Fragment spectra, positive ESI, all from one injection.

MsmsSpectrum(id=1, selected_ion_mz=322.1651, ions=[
    (322.166,100.00,"precursor"),
    (166.123,5.81,"C10H16NO+ loss of C7H8O4"),
    (304.125,5.35),
    (305.114,4.49),
    (190.108,3.68,"C8H16NO4+ loss of C9H8O"),
    (138.055,3.63,"C7H8NO2+ loss of C10H16O3"),
    (277.119,3.33),
    (304.157,2.61),
    (304.082,2.60),
    (276.131,2.45),
    (176.093,2.22,"C7H14NO4+ loss of C10H10O"),
    (125.060,2.16,"C7H9O2+ loss of C10H15NO3"),
    (83.049,2.09,"C5H7O+"),
    (259.109,2.02),
    (269.102,1.98),
    (126.055,1.86,"C6H8NO2+ loss of C11H16O3"),
    (180.102,1.86,"C10H14NO2+ loss of C7H10O3"),
    (241.071,1.81)
])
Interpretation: Likely formula C17H23NO5 ([M+H]+, ion C17H24NO5+). Retention time: 87 s.

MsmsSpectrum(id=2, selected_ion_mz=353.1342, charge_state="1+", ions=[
    (353.135,100.00,"precursor"),
    (335.123,47.81,"C16H19N2O6+ loss of H2O"),
    (336.109,21.92),
    (317.112,17.97),
    (307.128,14.24,"C15H19N2O5+ loss of CH2O2"),
    (289.116,12.95,"C12H19NO7+•"),
    (318.099,11.88),
    (335.086,10.44),
    (290.104,9.93),
    (335.159,8.76),
    (307.092,7.96,"C14H15N2O6+ loss of C2H6O"),
    (291.133,7.79,"C15H19N2O4+ loss of CH2O3"),
    (308.116,6.88),
    (83.049,6.56,"C5H7O+"),
    (293.113,6.35,"C14H17N2O5+ loss of C2H4O2"),
    (109.065,6.17,"C7H9O+"),
    (246.113,6.00,"C14H16NO3+ loss of C2H5NO4"),
    (275.101,5.86,"C11H17NO7+•")
])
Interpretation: Ion formula probably C16H21N2O7+. Retention time: 89 s.

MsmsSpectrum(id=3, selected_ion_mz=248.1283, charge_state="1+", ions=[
    (248.127,100.00,"precursor"),
    (230.120,5.36),
    (202.085,1.96),
    (202.123,1.92,"C13H16NO+ loss of CH2O2"),
    (126.055,1.92,"C6H8NO2+ loss of C8H10O"),
    (138.055,1.64,"C7H8NO2+ loss of C7H10O"),
    (111.044,1.63,"C6H7O2+ loss of C8H11NO"),
    (156.065,1.57,"C7H10NO3+ loss of C7H8"),
    (144.065,1.47,"C6H10NO3+ loss of C8H8"),
    (127.038,1.35,"C6H7O3+ loss of C8H11N"),
    (213.075,1.32),
    (230.100,1.30),
    (95.049,1.28,"C6H7O+ loss of C8H11NO2"),
    (151.074,1.20),
    (230.155,1.18),
    (139.038,1.16,"C7H7O3+ loss of C7H11N"),
    (112.075,1.16,"C6H10NO+ loss of C8H8O2"),
    (188.106,1.05,"C12H14NO+ loss of C2H4O2")
])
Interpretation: Composition C14H18NO3+; not identified further. Retention time: 60 s.

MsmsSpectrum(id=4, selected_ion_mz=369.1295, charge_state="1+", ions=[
    (369.130,100.00,"precursor"),
    (351.119,84.25,"C16H19N2O7+ loss of H2O"),
    (352.102,61.61),
    (333.105,35.35),
    (323.124,35.33,"C15H19N2O6+ loss of CH2O2"),
    (306.095,33.83),
    (334.089,26.75),
    (352.148,25.26),
    (305.113,24.29,"C15H17N2O5+ loss of CH2O2 + H2O"),
    (351.082,20.71),
    (351.157,18.03),
    (287.096,16.57),
    (263.102,15.68,"C13H15N2O4+ loss of C3H6O4"),
    (307.130,15.58,"C15H19N2O5+ loss of CH2O3"),
    (215.108,15.53),
    (309.109,15.44,"C14H17N2O6+ loss of C2H4O2"),
    (99.044,14.12,"C5H7O2+"),
    (334.132,13.74)
])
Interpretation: Likely formula C16H20N2O8 ([M+H]+, ion C16H21N2O8+). This scan alone may not settle the call. Retention time: 65 s.

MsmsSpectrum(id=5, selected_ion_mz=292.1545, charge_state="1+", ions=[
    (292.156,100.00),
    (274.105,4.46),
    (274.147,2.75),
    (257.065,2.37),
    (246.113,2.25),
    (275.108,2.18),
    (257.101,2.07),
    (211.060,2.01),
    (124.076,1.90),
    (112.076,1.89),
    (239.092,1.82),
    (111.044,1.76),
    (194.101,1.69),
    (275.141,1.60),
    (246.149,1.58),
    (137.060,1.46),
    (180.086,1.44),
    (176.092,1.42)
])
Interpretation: Likely formula C16H21NO4 ([M+H]+, ion C16H22NO4+). Retention time: 71 s.

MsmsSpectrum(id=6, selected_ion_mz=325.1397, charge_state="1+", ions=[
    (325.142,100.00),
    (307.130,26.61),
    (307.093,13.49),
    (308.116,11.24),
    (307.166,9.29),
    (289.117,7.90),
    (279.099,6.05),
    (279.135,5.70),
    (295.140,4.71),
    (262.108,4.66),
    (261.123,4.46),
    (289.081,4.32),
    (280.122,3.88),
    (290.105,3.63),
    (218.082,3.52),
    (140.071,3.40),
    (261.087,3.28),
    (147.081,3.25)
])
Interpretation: Precursor loses H2O to 307.130, CH2O2 to 279.135, C2H6O to 279.099, CH2O2 + H2O to 261.123. Small ions: 140.071 C7H10NO2+. Retention time: 65 s.

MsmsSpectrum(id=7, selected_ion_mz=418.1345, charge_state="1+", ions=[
    (201.112,100.00,"C10H17O4+"),
    (129.055,58.79,"C6H9O3+"),
    (111.044,58.25,"C6H7O2+"),
    (383.095,35.55),
    (147.065,30.32,"C6H11O4+"),
    (365.086,29.35,"C17H17O9+ loss of 2 H2O + NH3"),
    (401.218,28.56),
    (337.092,26.20,"C16H17O8+ loss of CH7NO3"),
    (365.124,25.42),
    (183.102,23.43,"C10H15O3+"),
    (101.060,21.18,"C5H9O2+"),
    (319.081,20.18,"C16H15O7+ loss of CH9NO4"),
    (347.112,17.30),
    (319.118,16.70),
    (355.103,16.60,"C16H19O9+ loss of CH5NO2"),
    (347.079,16.03),
    (291.087,14.40,"C15H15O6+ loss of C2H9NO5"),
    (329.161,13.76)
])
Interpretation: Likely formula C17H20O11 ([M+NH4]+, ion C17H24NO11+). Retention time: 73 s.

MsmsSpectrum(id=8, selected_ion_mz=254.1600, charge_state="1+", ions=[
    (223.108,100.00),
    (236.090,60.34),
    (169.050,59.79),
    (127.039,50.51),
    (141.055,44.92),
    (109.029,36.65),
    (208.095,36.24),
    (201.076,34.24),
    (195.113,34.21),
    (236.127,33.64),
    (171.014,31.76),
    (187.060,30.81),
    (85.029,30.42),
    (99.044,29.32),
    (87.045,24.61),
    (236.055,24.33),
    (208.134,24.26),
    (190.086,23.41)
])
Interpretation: Composition C10H24NO6+; not identified further. This scan alone may not settle the call. Retention time: 59 s.

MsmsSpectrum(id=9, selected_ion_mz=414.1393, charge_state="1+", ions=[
    (379.102,100.00,"C18H19O9+ loss of H2O + NH3"),
    (397.116,82.37),
    (333.098,71.44,"C17H17O7+ loss of CH7NO3"),
    (361.093,64.06,"C18H17O8+ loss of 2 H2O + NH3"),
    (351.110,51.46),
    (315.088,32.15),
    (361.134,31.32),
    (396.134,29.93),
    (287.092,28.30,"C16H15O5+ loss of C2H9NO5"),
    (379.141,28.25),
    (99.044,28.08,"C5H7O2+"),
    (85.029,27.27,"C4H5O2+"),
    (414.138,23.29,"precursor"),
    (315.124,22.00),
    (271.097,20.37,"C16H15O4+ loss of C2H9NO6"),
    (97.028,20.25,"C5H5O2+"),
    (111.044,20.25,"C6H7O2+"),
    (143.070,20.07,"C7H11O3+")
])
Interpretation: Likely formula C18H20O10 ([M+NH4]+, ion C18H24NO10+). Retention time: 75 s.

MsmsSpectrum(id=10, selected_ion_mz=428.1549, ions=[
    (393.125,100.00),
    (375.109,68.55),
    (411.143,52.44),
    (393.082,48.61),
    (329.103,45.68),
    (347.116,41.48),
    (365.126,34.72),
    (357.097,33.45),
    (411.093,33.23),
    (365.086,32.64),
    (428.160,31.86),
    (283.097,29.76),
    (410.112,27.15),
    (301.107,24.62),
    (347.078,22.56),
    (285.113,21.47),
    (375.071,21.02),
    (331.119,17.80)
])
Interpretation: Likely formula C19H22O10 ([M+NH4]+, ion C19H26NO10+). Retention time: 80 s.

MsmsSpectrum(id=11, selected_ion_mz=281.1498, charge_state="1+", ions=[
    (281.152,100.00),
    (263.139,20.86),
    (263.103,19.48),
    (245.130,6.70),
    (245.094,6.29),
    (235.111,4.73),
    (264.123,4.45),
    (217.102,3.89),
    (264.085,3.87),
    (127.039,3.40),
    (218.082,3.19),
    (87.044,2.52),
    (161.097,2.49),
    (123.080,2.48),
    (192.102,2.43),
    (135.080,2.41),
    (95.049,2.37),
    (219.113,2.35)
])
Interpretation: Precursor loses NH3 to 264.123, H2O to 263.139. Small ions: 135.080 C9H11O+, 127.039 C6H7O3+, 95.049 C6H7O+, 87.044 C4H7O2+. Retention time: 79 s.

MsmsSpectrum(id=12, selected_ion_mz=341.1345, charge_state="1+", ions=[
    (341.136,100.00,"precursor"),
    (323.124,78.24,"C15H19N2O6+ loss of H2O"),
    (324.111,44.05),
    (306.097,27.82,"C15H16NO6+ loss of H2O + NH3"),
    (305.111,23.88),
    (295.128,20.66,"C14H19N2O5+ loss of CH2O2"),
    (323.086,20.02),
    (278.103,18.46,"C14H16NO5+ loss of CH5NO2"),
    (277.116,16.82),
    (154.086,15.64,"C8H12NO2+ loss of C7H9NO5"),
    (323.161,15.27),
    (234.113,13.53,"C13H16NO3+ loss of C2H5NO4"),
    (159.080,13.36,"C11H11O+ loss of C4H10N2O6"),
    (281.113,13.24,"C13H17N2O5+ loss of C2H4O2"),
    (296.115,12.89),
    (279.135,11.53,"C14H19N2O4+ loss of CH2O3"),
    (232.098,11.19,"C13H14NO3+ loss of C2H7NO4"),
    (259.098,10.74)
])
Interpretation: Likely formula C15H20N2O7 ([M+H]+, ion C15H21N2O7+). Retention time: 91 s.

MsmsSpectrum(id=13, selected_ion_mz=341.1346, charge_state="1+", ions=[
    (341.136,100.00,"precursor"),
    (323.124,53.37,"C15H19N2O6+ loss of H2O"),
    (324.111,28.96),
    (305.112,23.86),
    (306.099,17.00),
    (323.087,16.94),
    (277.118,12.40,"C14H17N2O4+ loss of CH2O2 + H2O"),
    (278.104,11.93),
    (295.129,10.74,"C14H19N2O5+ loss of CH2O2"),
    (281.113,9.88,"C13H17N2O5+ loss of C2H4O2"),
    (296.117,8.98),
    (111.044,8.55,"C6H7O2+"),
    (323.164,8.44),
    (189.091,7.52,"C12H13O2+ loss of C3H8N2O5"),
    (234.113,7.35,"C13H16NO3+ loss of C2H5NO4"),
    (95.049,7.12,"C6H7O+"),
    (99.044,6.82,"C5H7O2+"),
    (206.082,6.38,"C11H12NO3+ loss of C4H9NO4")
])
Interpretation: Likely formula C15H20N2O7 ([M+H]+, ion C15H21N2O7+). Retention time: 69 s.

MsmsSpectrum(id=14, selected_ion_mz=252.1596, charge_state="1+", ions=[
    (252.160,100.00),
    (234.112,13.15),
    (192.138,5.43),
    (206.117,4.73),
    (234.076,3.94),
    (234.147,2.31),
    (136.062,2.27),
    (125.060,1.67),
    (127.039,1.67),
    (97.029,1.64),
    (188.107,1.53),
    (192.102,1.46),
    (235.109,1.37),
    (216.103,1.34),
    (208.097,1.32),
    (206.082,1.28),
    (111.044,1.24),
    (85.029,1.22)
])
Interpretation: Ion formula probably C14H22NO3+. Retention time: 72 s.

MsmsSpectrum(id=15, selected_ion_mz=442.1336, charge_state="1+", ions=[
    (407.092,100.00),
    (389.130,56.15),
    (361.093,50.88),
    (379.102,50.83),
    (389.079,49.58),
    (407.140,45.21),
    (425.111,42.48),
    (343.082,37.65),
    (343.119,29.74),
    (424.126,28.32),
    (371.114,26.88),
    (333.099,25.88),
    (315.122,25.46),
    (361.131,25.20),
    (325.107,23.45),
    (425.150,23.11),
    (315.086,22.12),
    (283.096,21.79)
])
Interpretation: No confident match or formula. Retention time: 83 s.

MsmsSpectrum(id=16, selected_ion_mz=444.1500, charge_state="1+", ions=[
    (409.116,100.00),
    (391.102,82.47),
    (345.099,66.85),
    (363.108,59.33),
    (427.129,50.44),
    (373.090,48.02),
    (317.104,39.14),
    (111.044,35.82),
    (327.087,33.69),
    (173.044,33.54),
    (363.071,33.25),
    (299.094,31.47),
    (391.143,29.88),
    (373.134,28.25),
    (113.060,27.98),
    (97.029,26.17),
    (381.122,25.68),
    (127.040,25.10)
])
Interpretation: Likely formula C19H22O11 ([M+NH4]+, ion C19H26NO11+). Retention time: 92 s.

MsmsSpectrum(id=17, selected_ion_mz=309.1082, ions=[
    (309.109,100.00,"precursor"),
    (291.134,50.37),
    (291.098,50.32,"C14H15N2O5+ loss of H2O"),
    (124.112,45.76,"C8H14N+ loss of C6H3NO6"),
    (273.087,16.48,"C14H13N2O4+ loss of 2 H2O"),
    (292.082,12.09,"C14H14NO6+ loss of NH3"),
    (263.105,9.58),
    (292.119,8.34),
    (184.133,7.99),
    (273.122,7.18),
    (247.107,6.70,"C13H15N2O3+ loss of CH2O3"),
    (263.138,6.54),
    (87.044,6.53,"C4H7O2+"),
    (111.044,6.46,"C6H7O2+ loss of C8H10N2O4"),
    (144.066,6.04,"C6H10NO3+ loss of C8H7NO3"),
    (85.029,5.82,"C4H5O2+"),
    (265.156,5.82),
    (247.144,5.17)
])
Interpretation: Composition C14H17N2O6+; not identified further. Retention time: 74 s.
Candidates for C14H16N2O6 [M+H]+, with the chance of each: Indicaxanthin, O=C([O-])C1=CC(=CC=[N+]2CCCC2C(=O)O)CC(C(=O)O)N1 (0.12); something else (0.88)

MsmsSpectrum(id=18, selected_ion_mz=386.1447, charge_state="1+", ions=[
    (351.109,100.00),
    (369.121,74.07),
    (333.098,73.88,"C17H17O7+ loss of 2 H2O + NH3"),
    (305.103,57.23,"C16H17O6+ loss of CH7NO3"),
    (99.044,46.19,"C5H7O2+"),
    (287.092,43.60,"C16H15O5+ loss of CH9NO4"),
    (111.044,39.65,"C6H7O2+"),
    (85.029,35.35,"C4H5O2+"),
    (323.114,34.62,"C16H19O7+ loss of CH5NO2"),
    (259.097,33.06,"C15H15O4+ loss of C2H9NO5"),
    (87.044,26.86,"C4H7O2+"),
    (97.028,26.42,"C5H5O2+"),
    (351.072,26.17),
    (333.134,25.20),
    (368.101,24.52),
    (315.086,23.38,"C17H15O6+ loss of H9NO3"),
    (351.145,23.33),
    (101.060,22.77,"C5H9O2+")
])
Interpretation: Likely formula C17H20O9 ([M+NH4]+, ion C17H24NO9+). Retention time: 78 s.

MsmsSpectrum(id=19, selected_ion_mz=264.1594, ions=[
    (264.160,100.00,"precursor"),
    (246.112,6.09),
    (144.066,5.44,"C6H10NO3+ loss of C9H12"),
    (218.118,2.68,"C13H16NO2+ loss of C2H6O"),
    (214.108,2.35),
    (232.118,2.12),
    (196.097,1.99,"C10H14NO3+ loss of C5H8"),
    (140.071,1.88,"C7H10NO2+ loss of C8H12O"),
    (204.102,1.78,"C12H14NO2+ loss of C3H8O"),
    (246.151,1.71),
    (84.045,1.67,"C4H6NO+ loss of C11H16O2"),
    (155.071,1.60,"C8H11O3+ loss of C7H11N"),
    (126.055,1.59,"C6H8NO2+ loss of C9H14O"),
    (220.131,1.56),
    (98.060,1.49,"C5H8NO+ loss of C10H14O2"),
    (111.044,1.46,"C6H7O2+ loss of C9H15NO"),
    (110.060,1.26,"C6H8NO+ loss of C9H14O2"),
    (247.111,1.24)
])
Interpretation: Ion formula probably C15H22NO3+. Retention time: 70 s.

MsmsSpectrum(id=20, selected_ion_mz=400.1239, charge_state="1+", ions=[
    (365.084,100.00),
    (347.113,88.82),
    (383.093,72.85),
    (365.130,63.67),
    (319.084,55.13),
    (347.076,49.15,"C17H15O8+ loss of 2 H2O + NH3"),
    (319.118,48.83),
    (97.028,45.63,"C5H5O2+"),
    (301.108,45.14),
    (382.111,42.29),
    (85.029,40.06,"C4H5O2+"),
    (87.044,39.67,"C4H7O2+"),
    (383.148,39.28),
    (127.039,38.50,"C6H7O3+"),
    (273.111,36.94),
    (337.091,36.82),
    (99.044,34.45,"C5H7O2+"),
    (169.050,31.54,"C8H9O4+")
])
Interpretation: Ion formula probably C17H22NO10+. Retention time: 72 s.

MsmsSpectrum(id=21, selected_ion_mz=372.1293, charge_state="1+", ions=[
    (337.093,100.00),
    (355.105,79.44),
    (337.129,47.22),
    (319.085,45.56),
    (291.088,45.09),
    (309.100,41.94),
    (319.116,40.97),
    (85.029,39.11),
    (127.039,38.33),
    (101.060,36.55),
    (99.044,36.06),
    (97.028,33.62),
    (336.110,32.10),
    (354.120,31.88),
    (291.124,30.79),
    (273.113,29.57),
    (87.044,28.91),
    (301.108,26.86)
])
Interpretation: Composition C16H22NO9+; not identified further. Retention time: 87 s.

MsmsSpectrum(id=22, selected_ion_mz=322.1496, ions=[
    (176.092,100.00,"C7H14NO4+ loss of C6H10O4"),
    (87.044,13.76,"C4H7O2+"),
    (304.124,13.05),
    (305.114,12.54),
    (97.028,9.49,"C5H5O2+"),
    (140.071,9.18,"C7H10NO2+ loss of C6H14O6"),
    (304.165,8.73),
    (290.124,8.47,"C12H20NO7+ loss of CH4O"),
    (112.076,7.27,"C6H10NO+"),
    (304.085,6.62),
    (276.128,6.61),
    (111.044,6.10,"C6H7O2+"),
    (126.056,5.93,"C6H8NO2+ loss of C7H16O6"),
    (138.056,5.90,"C7H8NO2+ loss of C6H16O6"),
    (190.108,5.88,"C8H16NO4+ loss of C5H8O4"),
    (195.066,5.79,"C10H11O4+ loss of C3H13NO4"),
    (135.045,5.77,"C8H7O2+ loss of C5H17NO6"),
    (158.082,5.74,"C7H12NO3+ loss of C6H12O5")
])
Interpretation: Likely formula C13H23NO8 ([M+H]+, ion C13H24NO8+). Retention time: 63 s.

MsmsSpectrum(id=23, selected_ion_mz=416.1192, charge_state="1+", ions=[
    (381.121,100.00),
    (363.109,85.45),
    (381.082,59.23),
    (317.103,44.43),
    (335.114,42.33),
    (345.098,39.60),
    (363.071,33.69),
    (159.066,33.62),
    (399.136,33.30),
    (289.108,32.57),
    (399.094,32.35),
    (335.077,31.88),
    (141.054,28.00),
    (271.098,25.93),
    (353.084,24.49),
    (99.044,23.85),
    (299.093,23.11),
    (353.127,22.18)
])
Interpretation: Likely formula C17H18O11 ([M+NH4]+, ion C17H22NO11+). Retention time: 82 s.

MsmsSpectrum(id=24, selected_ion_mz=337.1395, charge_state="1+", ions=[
    (337.141,100.00,"precursor"),
    (319.130,27.69,"C16H19N2O5+ loss of H2O"),
    (319.092,9.31),
    (291.134,7.23,"C15H19N2O4+ loss of CH2O2"),
    (301.118,6.58,"C16H17N2O4+ loss of 2 H2O"),
    (320.118,5.42),
    (319.165,4.75),
    (275.140,4.30),
    (291.098,4.26,"C14H15N2O5+ loss of C2H6O"),
    (277.117,3.97),
    (273.121,3.75,"C12H19NO6+•"),
    (292.122,3.20),
    (95.049,3.10,"C6H7O+"),
    (110.060,2.55,"C6H8NO+"),
    (109.065,2.46,"C7H9O+"),
    (173.096,2.40,"C12H13O+ loss of C4H8N2O5"),
    (136.076,2.39,"C8H10NO+"),
    (125.060,2.37,"C7H9O2+")
])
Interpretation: Likely formula C16H20N2O6 ([M+H]+, ion C16H21N2O6+). Retention time: 86 s.

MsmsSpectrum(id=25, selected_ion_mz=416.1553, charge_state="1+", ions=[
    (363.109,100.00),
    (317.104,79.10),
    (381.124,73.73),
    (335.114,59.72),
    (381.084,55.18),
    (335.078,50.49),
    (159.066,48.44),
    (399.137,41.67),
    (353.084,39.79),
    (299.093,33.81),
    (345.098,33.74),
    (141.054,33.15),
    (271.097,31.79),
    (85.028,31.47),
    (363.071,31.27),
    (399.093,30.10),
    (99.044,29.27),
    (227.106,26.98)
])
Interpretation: Likely formula C18H22O10 ([M+NH4]+, ion C18H26NO10+). Retention time: 67 s.

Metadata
Source given for the study: environmental samples
Mass spectrometer: Q Exactive
Study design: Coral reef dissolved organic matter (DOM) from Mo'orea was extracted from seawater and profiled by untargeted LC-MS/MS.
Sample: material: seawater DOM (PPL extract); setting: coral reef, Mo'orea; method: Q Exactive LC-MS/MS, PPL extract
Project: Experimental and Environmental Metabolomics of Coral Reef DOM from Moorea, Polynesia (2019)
